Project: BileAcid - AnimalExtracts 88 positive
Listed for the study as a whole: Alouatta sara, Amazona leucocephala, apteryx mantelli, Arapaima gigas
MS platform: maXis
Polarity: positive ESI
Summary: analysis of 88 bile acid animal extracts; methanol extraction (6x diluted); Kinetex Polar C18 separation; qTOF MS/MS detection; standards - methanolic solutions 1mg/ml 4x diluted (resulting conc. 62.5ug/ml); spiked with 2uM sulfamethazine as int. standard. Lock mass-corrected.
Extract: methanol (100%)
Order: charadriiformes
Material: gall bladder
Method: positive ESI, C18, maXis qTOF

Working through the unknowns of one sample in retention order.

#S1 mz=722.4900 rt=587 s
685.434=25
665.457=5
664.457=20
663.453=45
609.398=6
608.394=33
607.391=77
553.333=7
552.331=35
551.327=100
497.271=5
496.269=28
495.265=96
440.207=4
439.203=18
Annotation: No annotation.

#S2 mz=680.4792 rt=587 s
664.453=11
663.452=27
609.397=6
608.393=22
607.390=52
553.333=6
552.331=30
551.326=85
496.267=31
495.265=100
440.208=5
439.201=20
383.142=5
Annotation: [M+NH4]+ of C42H63O4P, probably Tris(2,4-di-tert-butylphenyl)phosphate, CC(C)(C)c1ccc(OP(=O)(Oc2ccc(C(C)(C)C)cc2C(C)(C)C)Oc2ccc(C(C)(C)C)cc2C(C)(C)C)c(C(C)(C)C)c1. Likely class: Organic phosphoric acids and derivatives.
Candidates for C42H63O4P [M+NH4]+, with the chance of each: Tris(2,4-di-tert-butylphenyl)phosphate, CC(C)(C)c1ccc(OP(=O)(Oc2ccc(C(C)(C)C)cc2C(C)(C)C)Oc2ccc(C(C)(C)C)cc2C(C)(C)C)c(C(C)(C)C)c1 (0.80); none of these (0.20)
Annotated peaks: 495.265 = C30H40O4P+; 551.326 = C34H48O4P+; 607.390 = C38H56O4P+ (loss of C4H11N); 663.452 = C42H64O4P+ (loss of NH3)

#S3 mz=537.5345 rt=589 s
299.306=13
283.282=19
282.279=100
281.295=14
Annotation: Tentatively N-[2-(hexadecanoylamino)ethyl]hexadecanamide, CCCCCCCCCCCCCCCC(=O)NCCNC(=O)CCCCCCCCCCCCCCC or a related isomer (C34H68N2O2, [M+H]+).
Candidates for C34H68N2O2 [M+H]+, with the chance of each: N-[2-(hexadecanoylamino)ethyl]hexadecanamide, CCCCCCCCCCCCCCCC(=O)NCCNC(=O)CCCCCCCCCCCCCCC (0.50); none of these (0.50)
Annotated peaks: 281.295 = C18H37N2+; 282.279 = C18H36NO+; 299.306 = C18H39N2O+

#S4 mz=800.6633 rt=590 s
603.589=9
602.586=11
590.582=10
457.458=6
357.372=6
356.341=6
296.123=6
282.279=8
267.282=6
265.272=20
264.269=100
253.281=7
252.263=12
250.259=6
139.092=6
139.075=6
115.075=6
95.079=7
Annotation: Likely the lipid HexCer 40:1;O3 (C46H89NO9, [M+H]+). A better scan would help confirm this.
Annotated peaks: 115.075 = C6H11O2+; 139.075 = C8H11O2+; 264.269 = C18H34N+; 282.279 = C18H36NO+; 357.372 = C23H49O2+; 602.586 = C40H76NO2+; 603.589 = C44H75+

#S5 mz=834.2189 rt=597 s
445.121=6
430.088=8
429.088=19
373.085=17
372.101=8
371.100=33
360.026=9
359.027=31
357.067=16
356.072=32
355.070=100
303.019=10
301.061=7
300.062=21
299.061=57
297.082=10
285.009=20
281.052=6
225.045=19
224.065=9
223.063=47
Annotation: Reads as siloxane background ion.

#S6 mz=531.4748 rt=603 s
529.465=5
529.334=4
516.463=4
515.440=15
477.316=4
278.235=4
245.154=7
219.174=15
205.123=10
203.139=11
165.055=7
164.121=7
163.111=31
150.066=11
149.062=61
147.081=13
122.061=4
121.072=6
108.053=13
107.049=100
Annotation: Tentatively Irganox 1076, CCCCCCCCCCCCCCCCCCOC(=O)CCc1cc(C(C)(C)C)c(O)c(C(C)(C)C)c1 or a related isomer (C35H62O3, [M+H]+). A better scan would help confirm this.
Candidates for C35H62O3 [M+H]+, with the chance of each: Irganox 1076, CCCCCCCCCCCCCCCCCCOC(=O)CCc1cc(C(C)(C)C)c(O)c(C(C)(C)C)c1 (0.21); docosyl 3-(3-tert-butyl-4-hydroxyphenyl)propanoate, CCCCCCCCCCCCCCCCCCCCCCOC(=O)CCc1ccc(O)c(C(C)(C)C)c1 (0.06); octadecyl 3-(2,3-ditert-butyl-4-hydroxyphenyl)propanoate, CCCCCCCCCCCCCCCCCCOC(=O)CCc1ccc(O)c(C(C)(C)C)c1C(C)(C)C (0.05); hexacosyl 3-(4-hydroxyphenyl)propanoate, CCCCCCCCCCCCCCCCCCCCCCCCCCOC(=O)CCc1ccc(O)cc1 (0.04); octadecyl 3-(2,6-ditert-butyl-4-hydroxyphenyl)propanoate, CCCCCCCCCCCCCCCCCCOC(=O)CCc1c(C(C)(C)C)cc(O)cc1C(C)(C)C (0.04); none of these (0.60)
Annotated peaks: 107.049 = C7H7O+; 147.081 = C10H11O+; 163.111 = C11H15O+; 165.055 = C9H9O3+; 205.123 = C13H17O2+; 219.174 = C15H23O+; 245.154 = C16H21O2+

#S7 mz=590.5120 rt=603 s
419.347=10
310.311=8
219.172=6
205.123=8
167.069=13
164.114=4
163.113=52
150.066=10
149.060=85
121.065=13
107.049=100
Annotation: Ion C37H68NO4+, likely [M+NH4]+ of C37H64O4; structure open.
Annotated peaks: 107.049 = C7H7O+; 121.065 = C8H9O+; 149.060 = C9H9O2+; 205.123 = C13H17O2+; 310.311 = C20H40NO+

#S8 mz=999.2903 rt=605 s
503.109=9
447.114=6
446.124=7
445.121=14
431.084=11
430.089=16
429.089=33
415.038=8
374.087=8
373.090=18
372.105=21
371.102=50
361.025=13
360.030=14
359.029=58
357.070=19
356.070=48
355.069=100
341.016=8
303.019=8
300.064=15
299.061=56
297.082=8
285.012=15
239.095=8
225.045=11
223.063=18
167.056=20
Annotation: Reads as siloxane background ion.
